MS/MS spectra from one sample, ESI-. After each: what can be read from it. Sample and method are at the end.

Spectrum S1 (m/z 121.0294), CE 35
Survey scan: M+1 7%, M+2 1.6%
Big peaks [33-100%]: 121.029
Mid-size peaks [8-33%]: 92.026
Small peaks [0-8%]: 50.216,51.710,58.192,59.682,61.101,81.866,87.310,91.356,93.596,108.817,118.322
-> The ion is C7H5O2-. This scan alone may not settle the call. Eluted at 6.3 min.

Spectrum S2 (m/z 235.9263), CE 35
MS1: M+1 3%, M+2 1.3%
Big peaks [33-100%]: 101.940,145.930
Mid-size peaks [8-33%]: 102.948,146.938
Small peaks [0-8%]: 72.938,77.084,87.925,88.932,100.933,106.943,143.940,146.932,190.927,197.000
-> Likely inorganic or metal-containing ion. Eluted at 6.3 min.

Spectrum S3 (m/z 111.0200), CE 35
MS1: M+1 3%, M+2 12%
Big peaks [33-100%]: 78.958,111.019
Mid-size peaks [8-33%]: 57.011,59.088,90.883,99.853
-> Tentative composition C4H3N2O2-. Possibly formed in the source. Eluted at 6.4 min.

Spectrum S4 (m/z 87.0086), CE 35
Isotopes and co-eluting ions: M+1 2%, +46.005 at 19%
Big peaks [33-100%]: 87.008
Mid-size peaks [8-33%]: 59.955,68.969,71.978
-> Tentative composition C3H3O3-. Possibly formed in the source. Eluted at 6.4 min.

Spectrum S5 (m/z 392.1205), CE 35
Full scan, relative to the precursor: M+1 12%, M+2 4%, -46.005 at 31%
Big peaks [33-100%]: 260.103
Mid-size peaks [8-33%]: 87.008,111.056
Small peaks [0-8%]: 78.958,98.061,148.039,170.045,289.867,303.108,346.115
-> The ion is C15H22NO11-. This scan alone may not settle the call. Much of the strong signal is not assigned to this ion. Eluted at 6.4 min.

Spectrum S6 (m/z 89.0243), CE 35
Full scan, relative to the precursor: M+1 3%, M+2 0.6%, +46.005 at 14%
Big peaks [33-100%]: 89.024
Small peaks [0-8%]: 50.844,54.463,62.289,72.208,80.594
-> The ion is C3H5O3-. This scan alone may not settle the call. Eluted at 6.4 min.

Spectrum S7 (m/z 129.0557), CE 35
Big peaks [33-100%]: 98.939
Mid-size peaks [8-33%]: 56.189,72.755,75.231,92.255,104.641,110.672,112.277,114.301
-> Tentative composition C6H9O3-. This scan alone may not settle the call. Much of the strong signal is not assigned to this ion. The spectrum may be mixed. Eluted at 6.4 min.

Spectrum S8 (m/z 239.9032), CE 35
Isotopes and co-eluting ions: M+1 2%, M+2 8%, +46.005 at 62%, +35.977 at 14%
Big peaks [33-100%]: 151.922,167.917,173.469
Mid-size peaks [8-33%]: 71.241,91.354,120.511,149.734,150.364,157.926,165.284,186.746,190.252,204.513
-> Likely inorganic or metal-containing ion. This scan alone may not settle the call. Eluted at 6.4 min.

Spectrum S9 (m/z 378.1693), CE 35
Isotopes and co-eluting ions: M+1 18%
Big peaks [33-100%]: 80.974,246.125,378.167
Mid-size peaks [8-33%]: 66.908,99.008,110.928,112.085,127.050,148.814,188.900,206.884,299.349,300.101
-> Losses from the precursor: C5H8O4 to 246.125. Formula: undetermined. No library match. Eluted at 6.4 min.

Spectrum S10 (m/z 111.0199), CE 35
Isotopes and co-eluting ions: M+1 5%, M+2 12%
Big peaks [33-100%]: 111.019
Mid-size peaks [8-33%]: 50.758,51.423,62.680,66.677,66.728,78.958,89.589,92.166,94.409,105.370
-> Tentative composition C4H3N2O2-. This scan alone may not settle the call. Much of the strong signal is not assigned to this ion. Eluted at 6.4 min.

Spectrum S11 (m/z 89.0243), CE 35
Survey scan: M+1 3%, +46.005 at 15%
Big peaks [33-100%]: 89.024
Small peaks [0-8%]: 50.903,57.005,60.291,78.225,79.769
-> The ion is C3H5O3-. This scan alone may not settle the call. Eluted at 6.5 min.

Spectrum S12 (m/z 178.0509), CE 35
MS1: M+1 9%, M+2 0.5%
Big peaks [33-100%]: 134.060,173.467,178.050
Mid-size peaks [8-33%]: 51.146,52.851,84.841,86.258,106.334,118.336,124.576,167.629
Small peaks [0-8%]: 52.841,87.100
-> Losses from the precursor: CO2 to 134.060. The ion is C9H8NO3-. This scan alone may not settle the call. Eluted at 6.5 min.

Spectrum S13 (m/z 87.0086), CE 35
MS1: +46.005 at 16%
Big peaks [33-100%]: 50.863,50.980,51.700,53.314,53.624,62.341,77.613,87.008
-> Tentative composition C3H3O3-. Possibly formed in the source. Much of the strong signal is not assigned to this ion. Eluted at 6.5 min.

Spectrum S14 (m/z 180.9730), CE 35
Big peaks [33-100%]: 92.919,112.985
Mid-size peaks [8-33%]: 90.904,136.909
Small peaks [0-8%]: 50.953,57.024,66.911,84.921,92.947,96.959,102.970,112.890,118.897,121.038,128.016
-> Likely inorganic or metal-containing ion. The spectrum may be mixed. Eluted at 6.5 min.

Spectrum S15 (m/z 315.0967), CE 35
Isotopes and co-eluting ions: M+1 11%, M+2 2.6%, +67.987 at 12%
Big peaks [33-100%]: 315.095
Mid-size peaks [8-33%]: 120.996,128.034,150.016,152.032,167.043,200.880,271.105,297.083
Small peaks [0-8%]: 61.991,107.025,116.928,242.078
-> Losses from the precursor: H2O to 297.083, CO2 to 271.105. Tentative composition C14H16N2NaO5-. Class: Carboxylic acids and derivatives. Another ion of the same compound would help confirm this. Eluted at 6.5 min.

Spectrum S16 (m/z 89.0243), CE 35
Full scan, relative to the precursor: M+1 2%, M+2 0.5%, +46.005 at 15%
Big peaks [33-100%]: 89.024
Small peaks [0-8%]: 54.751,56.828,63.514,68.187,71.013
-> Losses from the precursor: H2O to 71.013. The ion is C3H5O3-. This scan alone may not settle the call. Eluted at 6.5 min.

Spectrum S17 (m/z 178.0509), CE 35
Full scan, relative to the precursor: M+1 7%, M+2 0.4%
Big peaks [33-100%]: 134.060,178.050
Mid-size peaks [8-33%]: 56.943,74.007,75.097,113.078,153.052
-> Losses from the precursor: CO2 to 134.060. Likely formula C9H9NO3 ([M-H]-, ion C9H8NO3-). Eluted at 6.5 min.
Structure candidates for C9H9NO3 [M-H]-, most likely first: 4-Acetamidobenzoic acid, CC(=O)Nc1ccc(C(=O)O)cc1, p=30%; Hippuric acid, O=C(O)CNC(=O)c1ccccc1, p=4%; other, p=66%

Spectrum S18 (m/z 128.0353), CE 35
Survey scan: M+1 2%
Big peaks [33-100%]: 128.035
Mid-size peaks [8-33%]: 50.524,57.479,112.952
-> Tentative composition C5H6NO3-. This scan alone may not settle the call. Eluted at 6.6 min.

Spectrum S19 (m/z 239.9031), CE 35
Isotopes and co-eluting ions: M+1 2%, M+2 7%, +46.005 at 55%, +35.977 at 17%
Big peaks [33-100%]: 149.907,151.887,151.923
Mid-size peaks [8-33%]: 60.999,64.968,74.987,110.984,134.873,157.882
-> Likely inorganic or metal-containing ion. Eluted at 6.6 min.

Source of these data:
Organism or sample type: Homo sapiens
Mass spectrometer: Thermo Fusion Tribrid Orbitrap
Preparation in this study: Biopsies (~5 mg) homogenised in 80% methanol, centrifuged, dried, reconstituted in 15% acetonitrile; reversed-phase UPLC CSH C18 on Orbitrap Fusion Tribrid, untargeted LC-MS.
Treatment: before FMT-AID
Material: colon biopsy
Clinical group: ulcerative colitis
This injection: sample source: Biopsy; factor: Pre-FMT
Dataset: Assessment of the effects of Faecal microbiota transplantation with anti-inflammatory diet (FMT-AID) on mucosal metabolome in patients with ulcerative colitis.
